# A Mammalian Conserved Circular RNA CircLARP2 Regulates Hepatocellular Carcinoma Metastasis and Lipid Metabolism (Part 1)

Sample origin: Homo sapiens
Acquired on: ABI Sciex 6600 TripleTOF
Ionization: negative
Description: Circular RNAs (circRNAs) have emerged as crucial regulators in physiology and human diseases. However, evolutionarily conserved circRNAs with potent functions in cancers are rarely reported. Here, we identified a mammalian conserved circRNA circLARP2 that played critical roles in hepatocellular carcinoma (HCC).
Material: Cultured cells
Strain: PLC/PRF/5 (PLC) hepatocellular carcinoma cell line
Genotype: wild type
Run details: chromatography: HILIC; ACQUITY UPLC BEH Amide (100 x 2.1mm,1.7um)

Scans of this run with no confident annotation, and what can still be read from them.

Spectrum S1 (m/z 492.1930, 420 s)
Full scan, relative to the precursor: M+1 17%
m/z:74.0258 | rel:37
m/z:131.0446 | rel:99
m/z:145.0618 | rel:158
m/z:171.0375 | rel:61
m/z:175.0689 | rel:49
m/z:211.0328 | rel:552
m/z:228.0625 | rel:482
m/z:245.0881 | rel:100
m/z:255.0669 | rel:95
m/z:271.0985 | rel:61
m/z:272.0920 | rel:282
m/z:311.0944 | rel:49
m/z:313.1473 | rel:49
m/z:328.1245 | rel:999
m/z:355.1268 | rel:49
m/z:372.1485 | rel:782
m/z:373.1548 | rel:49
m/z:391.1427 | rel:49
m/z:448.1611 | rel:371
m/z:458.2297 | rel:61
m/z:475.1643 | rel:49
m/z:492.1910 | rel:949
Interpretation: Tentative composition C18H30N5O11-. (p = 0.68).
Ranked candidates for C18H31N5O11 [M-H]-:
- CC(=O)NC1C(NC(=O)CC(N)C(=O)NC(C(=O)NCC(=O)O)C(C)O)OC(CO)C(O)C1O (in silico), p=0.09
- CC(=O)NC1C(NC(=O)CC(NC(=O)C(N)C(C)O)C(=O)NCC(=O)O)OC(CO)C(O)C1O (in silico), p=0.03
- not listed, p=0.88
Peaks:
- 145.0618: C5H9N2O3-
- 228.0625: C8H10N3O5-
- 272.0920: C15H14NO4-
- 372.1485: C13H26NO11- (C5H4N4 lost)
- 475.1643: C18H27N4O11- (NH3 lost)
- 492.1910: C18H30N5O11- precursor

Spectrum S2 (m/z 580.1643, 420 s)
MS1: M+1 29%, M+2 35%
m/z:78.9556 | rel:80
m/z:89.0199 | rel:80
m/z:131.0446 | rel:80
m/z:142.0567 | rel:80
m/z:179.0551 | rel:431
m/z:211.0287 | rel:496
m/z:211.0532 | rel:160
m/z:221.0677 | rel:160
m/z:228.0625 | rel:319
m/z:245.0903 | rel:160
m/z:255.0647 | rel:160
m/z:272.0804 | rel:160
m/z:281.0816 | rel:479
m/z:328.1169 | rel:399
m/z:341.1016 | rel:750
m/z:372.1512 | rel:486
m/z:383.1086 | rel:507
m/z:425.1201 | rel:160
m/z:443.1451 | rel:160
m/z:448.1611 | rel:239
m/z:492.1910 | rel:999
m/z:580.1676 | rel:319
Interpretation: C20H35ClNO16-; most likely C20H35NO16 as [M+Cl]-. No structure assigned. A better scan would help confirm this. (p = 0.76).
Ranked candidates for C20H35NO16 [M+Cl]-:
- alpha-Man-(1->3)-Man-(1->4)-GlcNAc, CC(=O)NC1C(O)OC(CO)C(OC2OC(CO)C(O)C(OC3OC(CO)C(O)C(O)C3O)C2O)C1O, p=0.09
- CC(=O)NC1C(O)OC(CO)C(OC2OC(C(O)CO)C(O)C2OC2OC(CO)C(O)C(O)C2O)C1O, p=0.04
- CC(=O)NC1C(O)OC(CO)C(OC2OC(CO)C(O)C(O)C2OC2OC(CO)C(O)C(O)C2O)C1O, p=0.03
- not listed, p=0.84
Peaks:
- 179.0551: C6H11O6-
- 211.0532: C11H12ClO2-
- 221.0677: C8H13O7-
- 228.0625: C7H15ClNO5-
- 328.1169: C12H23ClNO7-
- 341.1016: C13H22ClO8-
- 372.1512: C13H26NO11-
- 383.1086: C15H24ClO9- (C5H11NO7 lost)
- 425.1201: C17H26ClO10- (C3H9NO6 lost)
- 448.1611: C16H31ClNO11- (C4H4O5 lost)
- 492.1910: C17H34NO15- (C3HClO lost)
- 580.1676: C20H35ClNO16- precursor

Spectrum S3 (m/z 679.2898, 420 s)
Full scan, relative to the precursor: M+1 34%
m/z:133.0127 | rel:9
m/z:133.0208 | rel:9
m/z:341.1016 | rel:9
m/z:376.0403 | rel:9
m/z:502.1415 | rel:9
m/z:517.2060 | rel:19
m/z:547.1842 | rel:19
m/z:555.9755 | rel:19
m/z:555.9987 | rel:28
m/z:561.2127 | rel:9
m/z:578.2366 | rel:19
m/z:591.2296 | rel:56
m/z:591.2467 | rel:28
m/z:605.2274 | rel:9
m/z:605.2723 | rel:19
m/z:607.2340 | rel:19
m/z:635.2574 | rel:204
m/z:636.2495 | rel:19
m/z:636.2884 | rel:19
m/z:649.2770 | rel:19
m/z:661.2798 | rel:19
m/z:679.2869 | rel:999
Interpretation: Formula candidates: C29H47N2O16- (81% of fragment height). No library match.

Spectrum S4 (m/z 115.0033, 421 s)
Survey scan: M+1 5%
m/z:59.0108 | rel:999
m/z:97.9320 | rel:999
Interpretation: The ion is C4H3O4-. This ion alone may not settle the call. Some main peaks are unassigned, so the spectrum may be mixed.

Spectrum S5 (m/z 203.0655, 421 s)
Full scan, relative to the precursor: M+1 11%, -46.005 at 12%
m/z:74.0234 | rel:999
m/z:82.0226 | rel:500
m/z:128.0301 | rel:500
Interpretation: The ion is C7H11N2O5-. Class: Carboxylic acids and derivatives. A better scan would help confirm this. (p = 0.96).
Peaks:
- 74.0234: C2H4NO2- (C5H7NO3 lost)

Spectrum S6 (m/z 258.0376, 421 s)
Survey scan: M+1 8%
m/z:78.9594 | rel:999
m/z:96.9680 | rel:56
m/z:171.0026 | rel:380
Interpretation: [M-H]- of C6H14NO8P; best candidate, uncertain: glycero-3-phosphoserine, NC(COP(=O)(O)OCC(O)CO)C(=O)O. Class: Glycerophospholipids. (p = 0.64).
Ranked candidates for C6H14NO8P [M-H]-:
- glycero-3-phosphoserine, NC(COP(=O)(O)OCC(O)CO)C(=O)O, p=0.64
- NC(COP(=O)(O)OC(CO)CO)C(=O)O, p=0.05
- not listed, p=0.31
Peaks:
- 78.9594: O3P- (C6H13NO5 lost)

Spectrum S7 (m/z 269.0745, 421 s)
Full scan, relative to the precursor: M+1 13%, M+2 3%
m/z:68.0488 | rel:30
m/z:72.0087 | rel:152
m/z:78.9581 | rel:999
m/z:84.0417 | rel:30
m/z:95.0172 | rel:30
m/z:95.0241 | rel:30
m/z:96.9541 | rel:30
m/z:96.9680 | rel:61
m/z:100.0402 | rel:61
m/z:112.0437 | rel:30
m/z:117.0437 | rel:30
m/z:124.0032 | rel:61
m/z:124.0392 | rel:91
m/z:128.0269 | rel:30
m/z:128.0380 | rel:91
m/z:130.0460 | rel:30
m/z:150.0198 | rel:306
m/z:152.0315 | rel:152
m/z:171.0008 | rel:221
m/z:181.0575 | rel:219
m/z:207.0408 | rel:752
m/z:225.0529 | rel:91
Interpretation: The ion is C9H14N2NaO6-. This ion alone may not settle the call.

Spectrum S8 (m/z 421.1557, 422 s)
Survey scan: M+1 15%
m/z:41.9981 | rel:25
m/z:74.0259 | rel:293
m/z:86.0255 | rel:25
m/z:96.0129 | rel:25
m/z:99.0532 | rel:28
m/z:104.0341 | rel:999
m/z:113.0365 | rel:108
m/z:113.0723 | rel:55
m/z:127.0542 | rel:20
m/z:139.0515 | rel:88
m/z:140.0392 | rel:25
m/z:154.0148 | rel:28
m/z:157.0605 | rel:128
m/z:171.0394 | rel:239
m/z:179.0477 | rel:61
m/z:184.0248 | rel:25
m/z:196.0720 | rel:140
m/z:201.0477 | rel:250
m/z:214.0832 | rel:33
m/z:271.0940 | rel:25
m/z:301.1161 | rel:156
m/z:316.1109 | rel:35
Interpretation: C15H25N4O10-; most likely C15H26N4O10 as [M-H]-. No structure assigned. (p = 0.83).
Peaks:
- 74.0259: C2H4NO2-
- 113.0365: C4H5N2O2-
- 113.0723: C5H9N2O-
- 139.0515: C6H7N2O2-
- 157.0605: C6H9N2O3-
- 196.0720: C8H10N3O3-
- 301.1161: C11H17N4O6- (C4H8O4 lost)

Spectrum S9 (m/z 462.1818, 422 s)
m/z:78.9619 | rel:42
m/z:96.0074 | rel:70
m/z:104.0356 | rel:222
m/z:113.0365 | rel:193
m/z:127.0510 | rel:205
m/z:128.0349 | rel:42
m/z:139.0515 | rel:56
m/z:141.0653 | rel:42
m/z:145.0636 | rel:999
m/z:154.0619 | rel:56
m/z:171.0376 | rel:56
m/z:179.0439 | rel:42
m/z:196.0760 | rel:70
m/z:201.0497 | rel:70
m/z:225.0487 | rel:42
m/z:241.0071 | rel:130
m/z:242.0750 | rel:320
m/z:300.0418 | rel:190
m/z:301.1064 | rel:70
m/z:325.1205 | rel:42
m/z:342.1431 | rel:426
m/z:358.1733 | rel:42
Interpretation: Low-mass fragments fit 104.0356 C3H6NO3-. No confident formula. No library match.

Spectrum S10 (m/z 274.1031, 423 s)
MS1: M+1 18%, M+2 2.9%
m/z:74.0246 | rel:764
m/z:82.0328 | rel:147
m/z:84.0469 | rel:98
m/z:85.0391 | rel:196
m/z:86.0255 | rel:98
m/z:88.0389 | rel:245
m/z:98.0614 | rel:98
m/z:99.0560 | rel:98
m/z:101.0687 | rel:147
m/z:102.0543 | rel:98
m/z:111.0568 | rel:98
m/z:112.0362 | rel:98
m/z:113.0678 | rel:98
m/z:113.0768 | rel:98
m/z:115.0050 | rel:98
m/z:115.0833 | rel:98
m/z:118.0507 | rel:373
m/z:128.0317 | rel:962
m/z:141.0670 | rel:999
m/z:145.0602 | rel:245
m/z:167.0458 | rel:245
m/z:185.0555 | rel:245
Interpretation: C10H16N3O6-; most likely C10H17N3O6 as [M-H]-. No structure assigned. (p = 0.89).
Peaks:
- 74.0246: C2H4NO2-
- 86.0255: C3H4NO2- (C7H12N2O4 lost)
- 98.0614: C5H8NO- (C5H8N2O5 lost)
- 99.0560: C4H7N2O- (C6H9NO5 lost)
- 111.0568: C5H7N2O- (C5H9NO5 lost)
- 118.0507: C4H8NO3- (C6H8N2O3 lost)
- 141.0670: C6H9N2O2- (C4H7NO4 lost)
- 167.0458: C7H7N2O3- (C3H9NO3 lost)
- 185.0555: C7H9N2O4- (C3H7NO2 lost)

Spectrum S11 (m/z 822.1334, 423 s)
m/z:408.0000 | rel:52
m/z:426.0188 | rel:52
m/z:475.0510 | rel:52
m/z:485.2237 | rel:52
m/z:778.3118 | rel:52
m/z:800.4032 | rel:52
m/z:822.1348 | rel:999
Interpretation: The ion is C24H39N7O17P3S-.

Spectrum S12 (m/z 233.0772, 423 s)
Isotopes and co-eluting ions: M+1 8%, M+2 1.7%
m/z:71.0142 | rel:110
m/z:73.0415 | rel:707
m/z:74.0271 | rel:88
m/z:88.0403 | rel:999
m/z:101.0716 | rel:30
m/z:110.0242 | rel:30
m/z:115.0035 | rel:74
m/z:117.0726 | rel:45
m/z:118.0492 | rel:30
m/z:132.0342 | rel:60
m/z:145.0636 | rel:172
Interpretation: Tentatively Thr-Asp, CC(O)C(N)C(=O)NC(CC(=O)O)C(=O)O or a related isomer (C8H14N2O6, [M-H]-). Class: Carboxylic acids and derivatives. (p = 0.51).
Ranked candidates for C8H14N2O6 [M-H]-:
- Thr-Asp, CC(O)C(N)C(=O)NC(CC(=O)O)C(=O)O, p=0.51
- not listed, p=0.49
Peaks:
- 71.0142: C3H3O2- (C5H10N2O4 lost)
- 73.0415: C2H5N2O- (C6H8O5 lost)
- 88.0403: C3H6NO2- (C5H7NO4 lost)
- 115.0035: C4H3O4- (C4H10N2O2 lost)

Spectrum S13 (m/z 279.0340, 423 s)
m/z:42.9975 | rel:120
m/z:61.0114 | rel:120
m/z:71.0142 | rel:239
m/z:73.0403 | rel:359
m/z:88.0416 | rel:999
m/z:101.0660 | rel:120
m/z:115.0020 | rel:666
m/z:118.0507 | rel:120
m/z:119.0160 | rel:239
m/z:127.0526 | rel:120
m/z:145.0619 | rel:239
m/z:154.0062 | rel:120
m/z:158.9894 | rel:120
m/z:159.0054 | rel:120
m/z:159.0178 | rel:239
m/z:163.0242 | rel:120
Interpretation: Low-mass fragments fit 73.0403 C2H5N2O-, 71.0142 C3H3O2-. No confident formula. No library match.

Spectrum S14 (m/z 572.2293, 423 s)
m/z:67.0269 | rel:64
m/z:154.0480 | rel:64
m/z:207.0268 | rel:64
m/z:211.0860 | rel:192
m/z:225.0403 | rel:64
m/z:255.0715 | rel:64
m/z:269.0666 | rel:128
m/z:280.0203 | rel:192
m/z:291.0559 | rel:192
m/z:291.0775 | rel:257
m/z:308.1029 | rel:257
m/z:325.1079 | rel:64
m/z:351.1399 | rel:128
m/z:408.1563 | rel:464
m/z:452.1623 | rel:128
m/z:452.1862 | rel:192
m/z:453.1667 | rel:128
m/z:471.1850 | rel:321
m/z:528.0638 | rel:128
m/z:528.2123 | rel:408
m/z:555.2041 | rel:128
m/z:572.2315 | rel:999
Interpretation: Mass differences fit NH3 to 555.2041. Formula candidates: C25H38N3O10S- (83% of fragment height). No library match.

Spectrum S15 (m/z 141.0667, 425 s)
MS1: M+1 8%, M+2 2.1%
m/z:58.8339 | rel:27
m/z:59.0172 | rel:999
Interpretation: Tentative composition C6H9N2O2-. Possibly formed in the source. Some main peaks are unassigned, so the spectrum may be mixed.
